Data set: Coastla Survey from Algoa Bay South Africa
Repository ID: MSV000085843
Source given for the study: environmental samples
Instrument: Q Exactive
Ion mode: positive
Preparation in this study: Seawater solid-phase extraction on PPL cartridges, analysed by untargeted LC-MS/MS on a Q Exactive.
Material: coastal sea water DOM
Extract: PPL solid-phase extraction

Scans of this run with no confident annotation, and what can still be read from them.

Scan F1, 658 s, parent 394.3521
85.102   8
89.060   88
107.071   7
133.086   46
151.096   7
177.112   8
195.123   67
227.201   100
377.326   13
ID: Likely formula C21H44O5 ([M+NH4]+, ion C21H48NO5+). Class: Organooxygen compounds.
Ranked candidates for C21H44O5 [M+NH4]+: 2-[2-[2-(2-tridecoxyethoxy)ethoxy]ethoxy]ethanol, CCCCCCCCCCCCCOCCOCCOCCOCCO 13% | 2-[2-[2-(2-tridecan-7-yloxyethoxy)ethoxy]ethoxy]ethanol, CCCCCCC(CCCCCC)OCCOCCOCCOCCO 6% | CCCCCCCCCCCC(C)OCCOCCOCCOCCO (in silico) 4% | none of these 77%
Peak formulas, by exact mass: m/z 377.326 C21H45O5+ (NH3 lost) | m/z 195.123 C8H19O5+ | m/z 151.096 C6H15O4+ | m/z 107.071 C4H11O3+ | m/z 85.102 C6H13+

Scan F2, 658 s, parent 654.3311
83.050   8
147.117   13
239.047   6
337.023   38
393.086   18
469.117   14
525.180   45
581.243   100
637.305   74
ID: [M+NH4]+ of C33H50O8P2; best candidate, uncertain: CC(C)(C)c1ccc(OP2(=O)OCC3(CO2)COP(=O)(Oc2ccc(C(C)(C)C)cc2C(C)(C)C)OC3)c(C(C)(C)C)c1.
Ranked candidates for C33H50O8P2 [M+NH4]+: CC(C)(C)c1ccc(OP2(=O)OCC3(CO2)COP(=O)(Oc2ccc(C(C)(C)C)cc2C(C)(C)C)OC3)c(C(C)(C)C)c1 66% | none of these 34%
Peak formulas, by exact mass: m/z 637.305 C33H51O8P2+ (NH3 lost) | m/z 581.243 C29H43O8P2+ (C4H11N lost) | m/z 525.180 C25H35O8P2+ | m/z 469.117 C21H27O8P2+ | m/z 393.086 C15H23O8P2+ | m/z 337.023 C11H15O8P2+ | m/z 239.047 C11H12O4P+ | m/z 147.117 C11H15+ | m/z 83.050 C5H7O+

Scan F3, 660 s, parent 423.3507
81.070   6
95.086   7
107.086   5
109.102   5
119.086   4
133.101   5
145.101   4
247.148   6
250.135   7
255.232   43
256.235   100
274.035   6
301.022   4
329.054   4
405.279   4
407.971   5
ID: Tentative composition C22H48NO6+. What was isolated is the M+1 isotope of that ion.

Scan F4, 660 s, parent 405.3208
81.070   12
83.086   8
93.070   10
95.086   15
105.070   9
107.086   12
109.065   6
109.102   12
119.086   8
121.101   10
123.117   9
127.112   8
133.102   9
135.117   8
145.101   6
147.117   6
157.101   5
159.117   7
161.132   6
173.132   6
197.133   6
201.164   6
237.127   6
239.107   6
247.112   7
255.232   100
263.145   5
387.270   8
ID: Tentative composition C22H45O6+.
Ranked candidates for C22H44O6 [M+H]+: 3,5,10,14,15-pentahydroxy-12,16-dimethylicosan-2-one, CCCCC(C)C(O)C(O)CC(C)CC(O)CCCCC(O)CC(O)C(C)=O 13% | 2-[2-[2-(2-hydroxyethoxy)ethoxy]ethoxy]ethyl tetradecanoate, CCCCCCCCCCCCCC(=O)OCCOCCOCCOCCO 8% | none of these 79%
Peak formulas, by exact mass: m/z 255.232 C16H31O2+ | m/z 201.164 C15H21+ | m/z 197.133 C15H17+ | m/z 173.132 C13H17+ | m/z 161.132 C12H17+ | m/z 147.117 C11H15+ | m/z 135.117 C10H15+ | m/z 127.112 C8H15O+ | m/z 123.117 C9H15+ | m/z 119.086 C9H11+ | m/z 109.102 C8H13+ | m/z 109.065 C7H9O+ | m/z 107.086 C8H11+ | m/z 105.070 C8H9+ | m/z 95.086 C7H11+ | m/z 93.070 C7H9+ | m/z 83.086 C6H11+ | m/z 81.070 C6H9+

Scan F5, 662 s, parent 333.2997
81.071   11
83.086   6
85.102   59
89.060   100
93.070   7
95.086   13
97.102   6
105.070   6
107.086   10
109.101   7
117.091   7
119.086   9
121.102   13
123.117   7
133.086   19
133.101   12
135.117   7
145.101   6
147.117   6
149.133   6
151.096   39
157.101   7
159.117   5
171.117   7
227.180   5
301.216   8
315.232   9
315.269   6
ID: Tentatively 2-[2-(2-tridecoxyethoxy)ethoxy]ethanol, CCCCCCCCCCCCCOCCOCCOCCO or a related isomer (C19H40O4, [M+H]+). Class: Organooxygen compounds.
Ranked candidates for C19H40O4 [M+H]+: 2-[2-(2-tridecoxyethoxy)ethoxy]ethanol, CCCCCCCCCCCCCOCCOCCOCCO 18% | none of these 82%
Peak formulas, by exact mass: m/z 151.096 C6H15O4+ | m/z 149.133 C11H17+ | m/z 147.117 C11H15+ | m/z 135.117 C10H15+ | m/z 123.117 C9H15+ | m/z 119.086 C9H11+ | m/z 117.091 C6H13O2+ | m/z 109.101 C8H13+ | m/z 107.086 C8H11+ | m/z 105.070 C8H9+ | m/z 97.102 C7H13+ | m/z 95.086 C7H11+ | m/z 93.070 C7H9+ | m/z 85.102 C6H13+ | m/z 83.086 C6H11+ | m/z 81.071 C6H9+

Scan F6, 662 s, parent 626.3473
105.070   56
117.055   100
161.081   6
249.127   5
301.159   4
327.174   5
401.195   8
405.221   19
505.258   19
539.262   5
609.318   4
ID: Tentative composition C39H48NO6+.
Peak formulas, by exact mass: m/z 505.258 C31H37O6+ | m/z 405.221 C30H29O+ | m/z 401.195 C23H29O6+ | m/z 327.174 C24H23O+ | m/z 301.159 C22H21O+ | m/z 249.127 C18H17O+ | m/z 161.081 C7H13O4+ | m/z 117.055 C5H9O3+ | m/z 105.070 C8H9+

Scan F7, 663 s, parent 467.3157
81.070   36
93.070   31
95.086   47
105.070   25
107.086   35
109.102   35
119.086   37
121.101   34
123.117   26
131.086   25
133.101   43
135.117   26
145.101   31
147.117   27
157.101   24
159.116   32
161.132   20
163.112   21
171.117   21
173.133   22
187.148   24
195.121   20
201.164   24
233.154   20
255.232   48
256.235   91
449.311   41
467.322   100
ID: Small ions: 173.133 C13H17+, 171.117 C13H15+, 163.112 C11H15O+, 161.132 C12H17+, 147.117 C11H15+, 135.117 C10H15+, 131.086 C10H11+, 123.117 C9H15+, 119.086 C9H11+, 109.102 C8H13+, 107.086 C8H11+, 105.070 C8H9+, 95.086 C7H11+, 93.070 C7H9+.

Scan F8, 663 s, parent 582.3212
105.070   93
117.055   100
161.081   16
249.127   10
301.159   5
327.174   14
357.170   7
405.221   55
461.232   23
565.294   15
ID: Precursor loses NH3 to 565.294. Candidate ion formulas, none certain: C37H44NO5+ (score 0.84, explains 98%); C29H48N3O7S+ (score 0.15, explains 98%). Under C37H44NO5+: main product ions: 565.294 C37H41O5+, 461.232 C29H33O5+, 405.221 C30H29O+, 357.170 C21H25O5+, 327.174 C24H23O+, 301.159 C22H21O+, 249.127 C18H17O+, 161.081 C7H13O4+, 117.055 C5H9O3+, 105.070 C8H9+.

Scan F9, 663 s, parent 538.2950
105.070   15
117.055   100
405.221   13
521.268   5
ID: Candidate ion formulas, none certain: C35H40NO4+ (score 0.87, explains 100%); C27H44N3O6S+ (score 0.09, explains 100%). Under C35H40NO4+: peaks explained: 521.268 C35H37O4+, 405.221 C30H29O+, 117.055 C5H9O3+, 105.070 C8H9+.

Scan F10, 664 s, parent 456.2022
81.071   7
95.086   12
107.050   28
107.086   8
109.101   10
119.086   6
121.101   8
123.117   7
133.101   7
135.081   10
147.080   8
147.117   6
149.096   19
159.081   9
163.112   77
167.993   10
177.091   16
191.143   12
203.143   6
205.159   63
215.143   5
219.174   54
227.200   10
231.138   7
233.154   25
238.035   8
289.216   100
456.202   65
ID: Tentative composition C26H34NO2S2+.
Peak formulas, by exact mass: m/z 456.202 C26H34NO2S2+ (precursor) | m/z 289.216 C19H29O2+ | m/z 238.035 C11H12NOS2+ | m/z 233.154 C15H21O2+ | m/z 231.138 C15H19O2+ | m/z 227.200 C14H27O2+ | m/z 219.174 C15H23O+ | m/z 215.143 C15H19O+ | m/z 205.159 C14H21O+ | m/z 203.143 C14H19O+ | m/z 191.143 C13H19O+ | m/z 177.091 C11H13O2+ | m/z 167.993 C7H6NS2+ | m/z 163.112 C11H15O+ | m/z 159.081 C11H11O+ | m/z 147.117 C11H15+ | m/z 147.080 C10H11O+ | m/z 123.117 C9H15+ | m/z 119.086 C9H11+ | m/z 109.101 C8H13+ | m/z 107.086 C8H11+ | m/z 107.050 C7H7O+ | m/z 95.086 C7H11+ | m/z 81.071 C6H9+

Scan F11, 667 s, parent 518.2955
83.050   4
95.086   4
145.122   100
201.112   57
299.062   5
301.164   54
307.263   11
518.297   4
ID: Tentative composition C25H44NO10+.
Ranked candidates for C25H40O10 [M+NH4]+: CC(C)C1OC(=O)C(C(C)C)OC(=O)C(C(C)C)OC(=O)C(C(C)C)OC(=O)C(C(C)C)OC1=O (in silico) 16% | none of these 84%
Peak formulas, by exact mass: m/z 518.297 C25H44NO10+ (precursor) | m/z 307.263 C20H35O2+ | m/z 301.164 C15H25O6+ | m/z 201.112 C10H17O4+ | m/z 145.122 C8H17O2+ | m/z 95.086 C7H11+ | m/z 83.050 C5H7O+

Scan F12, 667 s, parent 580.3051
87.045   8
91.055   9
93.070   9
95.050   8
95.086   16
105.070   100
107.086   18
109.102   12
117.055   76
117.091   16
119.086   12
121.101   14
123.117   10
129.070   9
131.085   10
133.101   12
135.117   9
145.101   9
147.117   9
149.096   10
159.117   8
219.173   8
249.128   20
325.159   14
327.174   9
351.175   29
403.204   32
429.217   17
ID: Small ions: 147.117 C11H15+, 135.117 C10H15+, 131.085 C10H11+, 129.070 C10H9+, 123.117 C9H15+, 119.086 C9H11+, 117.091 C6H13O2+, 117.055 C5H9O3+, 109.102 C8H13+, 107.086 C8H11+, 105.070 C8H9+, 95.050 C6H7O+, 93.070 C7H9+, 91.055 C7H7+.

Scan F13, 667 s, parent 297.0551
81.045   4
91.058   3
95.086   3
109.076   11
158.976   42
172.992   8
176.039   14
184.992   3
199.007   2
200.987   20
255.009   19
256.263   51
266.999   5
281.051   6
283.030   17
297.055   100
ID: [M+H]+ of C14H14Cl2N2O; best candidate, uncertain: imazalil, C=CCOC(Cn1ccnc1)c1ccc(Cl)cc1Cl. Class: Benzene and substituted derivatives.
Ranked candidates for C14H14Cl2N2O [M+H]+: imazalil, C=CCOC(Cn1ccnc1)c1ccc(Cl)cc1Cl 69% | none of these 31%
Peak formulas, by exact mass: m/z 297.055 C14H15Cl2N2O+ (precursor) | m/z 255.009 C11H9Cl2N2O+ (C3H6 lost) | m/z 200.987 C9H7Cl2O+ (C5H8N2 lost) | m/z 199.007 C10H9Cl2+ (C4H6N2O lost) | m/z 184.992 C9H7Cl2+ | m/z 176.039 C11H9Cl+• | m/z 172.992 C8H7Cl2+ | m/z 158.976 C7H5Cl2+ | m/z 109.076 C6H9N2+ | m/z 95.086 C7H11+ | m/z 81.045 C4H5N2+

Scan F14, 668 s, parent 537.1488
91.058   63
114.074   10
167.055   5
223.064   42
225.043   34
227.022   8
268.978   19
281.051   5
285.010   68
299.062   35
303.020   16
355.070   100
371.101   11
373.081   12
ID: Likely siloxane background ion.

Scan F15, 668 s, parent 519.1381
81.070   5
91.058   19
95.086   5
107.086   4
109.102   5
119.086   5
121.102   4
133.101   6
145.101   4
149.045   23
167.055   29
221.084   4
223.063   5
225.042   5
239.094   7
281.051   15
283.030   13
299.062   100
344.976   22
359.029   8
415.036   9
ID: Small ions: 149.045 C5H9O5+, 95.086 C7H11+.

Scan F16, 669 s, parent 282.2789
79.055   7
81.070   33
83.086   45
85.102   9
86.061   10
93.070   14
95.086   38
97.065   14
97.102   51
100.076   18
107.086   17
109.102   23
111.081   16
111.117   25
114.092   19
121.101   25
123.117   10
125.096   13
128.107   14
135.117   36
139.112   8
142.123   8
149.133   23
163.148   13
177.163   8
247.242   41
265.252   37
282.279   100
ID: A weak lead: FA 18:1 amide, C18H35NO, [M+H]+.
Peak formulas, by exact mass: m/z 282.279 C18H36NO+ (precursor) | m/z 265.252 C18H33O+ (NH3 lost) | m/z 247.242 C18H31+ (H2O + NH3 lost) | m/z 149.133 C11H17+ | m/z 142.123 C8H16NO+ | m/z 139.112 C9H15O+ | m/z 135.117 C10H15+ | m/z 128.107 C7H14NO+ | m/z 125.096 C8H13O+ | m/z 123.117 C9H15+ | m/z 114.092 C6H12NO+ | m/z 111.117 C8H15+ | m/z 111.081 C7H11O+ | m/z 109.102 C8H13+ | m/z 107.086 C8H11+ | m/z 100.076 C5H10NO+ | m/z 97.102 C7H13+ | m/z 97.065 C6H9O+ | m/z 95.086 C7H11+ | m/z 93.070 C7H9+ | m/z 86.061 C4H8NO+ | m/z 85.102 C6H13+ | m/z 83.086 C6H11+ | m/z 81.070 C6H9+ | m/z 79.055 C6H7+

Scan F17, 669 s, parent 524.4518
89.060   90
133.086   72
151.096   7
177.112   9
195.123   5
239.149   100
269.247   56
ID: Likely formula C28H58O7 ([M+NH4]+, ion C28H62NO7+).
Ranked candidates for C28H58O7 [M+NH4]+: CCCCCCCCCCCCCCCCOCCOCCOCCOCCOCCOCCO 24% | CCCCCCCCCCCCCCCCC(O)COCCOCCOCCOCCOCCO (in silico) 3% | none of these 73%
Peak formulas, by exact mass: m/z 269.247 C17H33O2+ | m/z 239.149 C10H23O6+ | m/z 195.123 C8H19O5+ | m/z 151.096 C6H15O4+

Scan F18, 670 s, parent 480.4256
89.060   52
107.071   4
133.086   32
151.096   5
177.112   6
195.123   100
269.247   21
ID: Tentative composition C26H58NO6+.
Ranked candidates for C26H54O6 [M+NH4]+: 2-[2-[2-[2-(2-hexadecoxyethoxy)ethoxy]ethoxy]ethoxy]ethanol, CCCCCCCCCCCCCCCCOCCOCCOCCOCCOCCO 10% | none of these 90%
Peak formulas, by exact mass: m/z 195.123 C8H19O5+ | m/z 151.096 C6H15O4+ | m/z 107.071 C4H11O3+

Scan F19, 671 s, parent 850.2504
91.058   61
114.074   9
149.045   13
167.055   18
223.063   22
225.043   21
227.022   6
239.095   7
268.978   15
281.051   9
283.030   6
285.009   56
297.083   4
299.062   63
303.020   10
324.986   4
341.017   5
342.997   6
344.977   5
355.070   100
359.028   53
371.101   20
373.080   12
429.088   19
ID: Likely siloxane background ion.
